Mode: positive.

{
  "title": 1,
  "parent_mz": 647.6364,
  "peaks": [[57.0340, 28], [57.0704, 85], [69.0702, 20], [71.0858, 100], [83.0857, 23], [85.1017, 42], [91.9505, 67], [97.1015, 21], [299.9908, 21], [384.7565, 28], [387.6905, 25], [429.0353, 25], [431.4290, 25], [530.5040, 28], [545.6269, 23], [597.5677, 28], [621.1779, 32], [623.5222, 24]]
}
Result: Small ions: 97.1015 C7H13+, 85.1017 C6H13+, 83.0857 C6H11+, 71.0858 C5H11+, 69.0702 C5H9+, 57.0704 C4H9+, 57.0340 C3H5O+. Eluted at 1368 s. CE 27.5.

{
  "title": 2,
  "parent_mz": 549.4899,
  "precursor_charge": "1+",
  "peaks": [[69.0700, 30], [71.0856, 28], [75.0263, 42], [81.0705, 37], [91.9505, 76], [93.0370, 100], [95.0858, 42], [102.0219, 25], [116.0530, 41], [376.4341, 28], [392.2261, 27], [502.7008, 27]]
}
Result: Small ions: 95.0858 C7H11+, 81.0705 C6H9+, 71.0856 C5H11+, 69.0700 C5H9+. Eluted at 1386 s. CE 27.5.

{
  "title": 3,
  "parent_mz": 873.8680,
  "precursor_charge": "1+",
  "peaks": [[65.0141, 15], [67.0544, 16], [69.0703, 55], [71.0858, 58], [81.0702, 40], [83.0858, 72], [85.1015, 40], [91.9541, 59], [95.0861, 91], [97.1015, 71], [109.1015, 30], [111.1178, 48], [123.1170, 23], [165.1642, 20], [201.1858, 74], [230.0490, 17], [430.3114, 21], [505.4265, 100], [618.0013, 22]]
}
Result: Small ions: 165.1642 C12H21+, 123.1170 C9H15+, 111.1178 C8H15+, 109.1015 C8H13+, 97.1015 C7H13+, 95.0861 C7H11+, 85.1015 C6H13+, 83.0858 C6H11+, 81.0702 C6H9+, 71.0858 C5H11+, 69.0703 C5H9+, 67.0544 C5H7+. Eluted at 1355 s. CE 27.5.

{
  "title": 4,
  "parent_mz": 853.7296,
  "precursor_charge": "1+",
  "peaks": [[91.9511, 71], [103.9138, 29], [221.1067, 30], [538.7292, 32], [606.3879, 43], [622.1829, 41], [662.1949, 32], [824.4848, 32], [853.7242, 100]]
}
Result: Composition C53H98NaO6+; not identified further. Another ion of the same compound would help confirm this. Some main peaks are unassigned, so the spectrum may be mixed. Eluted at 1356 s. CE 27.5.

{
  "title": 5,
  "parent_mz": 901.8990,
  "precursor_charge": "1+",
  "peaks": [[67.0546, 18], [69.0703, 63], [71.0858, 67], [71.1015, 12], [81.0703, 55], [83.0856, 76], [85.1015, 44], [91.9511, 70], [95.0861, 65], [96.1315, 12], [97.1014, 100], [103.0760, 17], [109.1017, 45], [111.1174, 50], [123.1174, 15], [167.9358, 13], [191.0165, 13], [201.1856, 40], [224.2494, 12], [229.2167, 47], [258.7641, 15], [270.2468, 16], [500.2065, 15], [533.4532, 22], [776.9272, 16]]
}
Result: Small ions: 123.1174 C9H15+, 111.1174 C8H15+, 109.1017 C8H13+, 97.1014 C7H13+, 95.0861 C7H11+, 85.1015 C6H13+, 83.0856 C6H11+, 81.0703 C6H9+, 71.0858 C5H11+, 69.0703 C5H9+, 67.0546 C5H7+. Eluted at 1372 s. CE 27.5.

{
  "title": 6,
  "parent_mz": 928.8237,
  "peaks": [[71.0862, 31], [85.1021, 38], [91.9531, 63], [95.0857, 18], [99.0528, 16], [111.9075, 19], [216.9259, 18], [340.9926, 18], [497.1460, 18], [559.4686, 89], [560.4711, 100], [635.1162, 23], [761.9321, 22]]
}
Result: Small ions: 95.0857 C7H11+, 85.1021 C6H13+, 71.0862 C5H11+. The spectrum may be mixed. Eluted at 1370 s. CE 27.5.

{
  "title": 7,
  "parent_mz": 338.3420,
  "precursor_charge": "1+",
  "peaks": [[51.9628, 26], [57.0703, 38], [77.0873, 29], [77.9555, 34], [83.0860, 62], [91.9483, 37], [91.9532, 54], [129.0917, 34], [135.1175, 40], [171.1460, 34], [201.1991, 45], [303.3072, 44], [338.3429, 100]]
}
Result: Ion formula probably C22H44NO+. Some main peaks are unassigned, so the spectrum may be mixed. Eluted at 1387 s. CE 27.5.

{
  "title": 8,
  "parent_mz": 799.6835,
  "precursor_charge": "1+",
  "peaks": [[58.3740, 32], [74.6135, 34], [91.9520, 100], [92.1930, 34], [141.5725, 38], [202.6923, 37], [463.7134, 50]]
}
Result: Ion formula probably C49H92NaO6+. Another ion of the same compound would help confirm this. Some main peaks are unassigned, so the spectrum may be mixed. Eluted at 1361 s. CE 27.5.

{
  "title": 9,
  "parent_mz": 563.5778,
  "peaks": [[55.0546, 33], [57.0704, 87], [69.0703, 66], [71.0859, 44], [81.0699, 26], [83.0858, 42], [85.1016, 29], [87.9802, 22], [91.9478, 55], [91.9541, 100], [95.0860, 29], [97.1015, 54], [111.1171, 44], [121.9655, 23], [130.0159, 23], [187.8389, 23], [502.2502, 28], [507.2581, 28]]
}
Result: Small ions: 111.1171 C8H15+, 97.1015 C7H13+, 95.0860 C7H11+, 85.1016 C6H13+, 83.0858 C6H11+, 81.0699 C6H9+, 71.0859 C5H11+, 69.0703 C5H9+, 57.0704 C4H9+, 55.0546 C4H7+. Eluted at 1350 s. CE 27.5.

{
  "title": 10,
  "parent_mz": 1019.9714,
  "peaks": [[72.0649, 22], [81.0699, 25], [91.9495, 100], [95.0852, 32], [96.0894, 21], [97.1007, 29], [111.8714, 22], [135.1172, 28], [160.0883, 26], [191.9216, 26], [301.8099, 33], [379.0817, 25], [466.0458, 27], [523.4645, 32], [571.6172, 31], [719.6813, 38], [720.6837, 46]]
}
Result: Composition C64H127N2O6+; not identified further. Another ion of the same compound would help confirm this. Eluted at 1350 s. CE 27.5.

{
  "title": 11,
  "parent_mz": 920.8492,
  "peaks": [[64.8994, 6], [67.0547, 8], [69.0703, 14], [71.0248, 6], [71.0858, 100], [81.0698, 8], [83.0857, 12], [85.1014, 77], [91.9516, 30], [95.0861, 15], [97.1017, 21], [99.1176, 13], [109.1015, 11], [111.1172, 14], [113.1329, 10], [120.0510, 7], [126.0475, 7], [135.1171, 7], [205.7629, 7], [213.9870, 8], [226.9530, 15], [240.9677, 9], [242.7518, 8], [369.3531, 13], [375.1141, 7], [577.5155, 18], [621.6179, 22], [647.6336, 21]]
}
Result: Small ions: 135.1171 C10H15+, 113.1329 C8H17+, 111.1172 C8H15+, 109.1015 C8H13+, 99.1176 C7H15+, 97.1017 C7H13+, 95.0861 C7H11+, 85.1014 C6H13+, 83.0857 C6H11+, 81.0698 C6H9+, 71.0858 C5H11+, 71.0248 C2H3N2O+, 69.0703 C5H9+, 67.0547 C5H7+. The spectrum may be mixed. Eluted at 1353 s. CE 27.5.

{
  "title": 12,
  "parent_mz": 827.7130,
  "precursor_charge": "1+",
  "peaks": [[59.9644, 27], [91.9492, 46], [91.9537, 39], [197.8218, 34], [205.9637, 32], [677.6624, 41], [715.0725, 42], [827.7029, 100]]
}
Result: Ion formula probably C51H96NaO6+. Another ion of the same compound would help confirm this. Some main peaks are unassigned, so the spectrum may be mixed. Eluted at 1384 s. CE 27.5.

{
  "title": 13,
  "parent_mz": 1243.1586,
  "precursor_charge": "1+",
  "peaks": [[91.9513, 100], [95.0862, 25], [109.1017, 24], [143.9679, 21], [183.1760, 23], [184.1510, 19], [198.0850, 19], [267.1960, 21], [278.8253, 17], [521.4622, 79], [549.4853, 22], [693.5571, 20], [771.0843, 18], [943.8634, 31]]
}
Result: Small ions: 109.1017 C8H13+, 95.0862 C7H11+. Eluted at 1377 s. CE 27.5.

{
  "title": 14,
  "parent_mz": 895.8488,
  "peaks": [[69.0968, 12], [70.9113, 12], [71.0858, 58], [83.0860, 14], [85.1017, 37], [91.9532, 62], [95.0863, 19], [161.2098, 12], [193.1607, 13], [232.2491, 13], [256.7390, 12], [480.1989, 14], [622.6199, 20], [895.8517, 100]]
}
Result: Small ions: 95.0863 C7H11+, 85.1017 C6H13+, 83.0860 C6H11+, 71.0858 C5H11+. The spectrum may be mixed. Eluted at 1356 s. CE 27.5.

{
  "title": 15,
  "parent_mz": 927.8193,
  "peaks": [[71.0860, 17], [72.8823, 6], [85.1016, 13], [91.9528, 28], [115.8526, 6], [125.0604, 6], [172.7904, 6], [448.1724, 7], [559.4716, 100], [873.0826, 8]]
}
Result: Small ions: 85.1016 C6H13+, 71.0860 C5H11+. The spectrum may be mixed. Eluted at 1372 s. CE 27.5.

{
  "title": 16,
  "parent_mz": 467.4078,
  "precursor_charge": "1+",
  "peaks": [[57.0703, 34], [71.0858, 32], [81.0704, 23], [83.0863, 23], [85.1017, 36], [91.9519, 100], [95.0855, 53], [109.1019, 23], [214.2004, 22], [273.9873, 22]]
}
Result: Ion formula probably C29H55O4+. Estimated probability 0.79. Eluted at 1341 s. CE 27.5.
Fragment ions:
m/z 57.0703 C4H9+
m/z 71.0858 C5H11+
m/z 81.0704 C6H9+
m/z 83.0863 C6H11+
m/z 85.1017 C6H13+
m/z 95.0855 C7H11+
m/z 109.1019 C8H13+

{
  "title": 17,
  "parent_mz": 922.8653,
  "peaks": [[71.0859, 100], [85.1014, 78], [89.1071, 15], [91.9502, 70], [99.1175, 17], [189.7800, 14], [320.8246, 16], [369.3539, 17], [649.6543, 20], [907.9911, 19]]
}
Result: Small ions: 99.1175 C7H15+, 89.1071 C4H13N2+, 85.1014 C6H13+, 71.0859 C5H11+. The spectrum may be mixed. Eluted at 1372 s. CE 27.5.

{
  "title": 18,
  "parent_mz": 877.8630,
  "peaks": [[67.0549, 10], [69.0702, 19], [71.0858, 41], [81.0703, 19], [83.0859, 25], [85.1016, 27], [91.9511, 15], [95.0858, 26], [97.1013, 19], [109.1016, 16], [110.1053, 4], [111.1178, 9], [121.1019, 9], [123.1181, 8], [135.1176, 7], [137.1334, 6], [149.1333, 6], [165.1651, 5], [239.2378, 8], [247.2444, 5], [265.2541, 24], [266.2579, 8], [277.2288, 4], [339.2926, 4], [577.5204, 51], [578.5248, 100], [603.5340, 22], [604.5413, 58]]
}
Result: Small ions: 165.1651 C12H21+, 149.1333 C11H17+, 137.1334 C10H17+, 135.1176 C10H15+, 123.1181 C9H15+, 121.1019 C9H13+, 111.1178 C8H15+, 109.1016 C8H13+, 97.1013 C7H13+, 95.0858 C7H11+, 85.1016 C6H13+, 83.0859 C6H11+, 81.0703 C6H9+, 71.0858 C5H11+, 69.0702 C5H9+, 67.0549 C5H7+. The spectrum may be mixed. Eluted at 1353 s. CE 27.5.

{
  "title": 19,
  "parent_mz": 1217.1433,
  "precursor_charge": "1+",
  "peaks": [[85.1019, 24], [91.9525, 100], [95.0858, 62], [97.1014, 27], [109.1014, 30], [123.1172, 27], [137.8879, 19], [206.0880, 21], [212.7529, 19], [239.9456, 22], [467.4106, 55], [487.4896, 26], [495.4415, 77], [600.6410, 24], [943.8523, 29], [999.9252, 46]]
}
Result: Small ions: 123.1172 C9H15+, 109.1014 C8H13+, 97.1014 C7H13+, 95.0858 C7H11+, 85.1019 C6H13+. Eluted at 1379 s. CE 27.5.

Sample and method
Source: Mus musculus
Instrument: Thermo Q Exactive Orbitrap
Medium: linoleic acid-enriched diet
Material: blood plasma
Treatment: vehicle
Sample metadata: diet: LA; chromatography: Reversed phase; Thermo Acclaim C30 (150 x 2.1mm,3um); sample source: Plasma
Study: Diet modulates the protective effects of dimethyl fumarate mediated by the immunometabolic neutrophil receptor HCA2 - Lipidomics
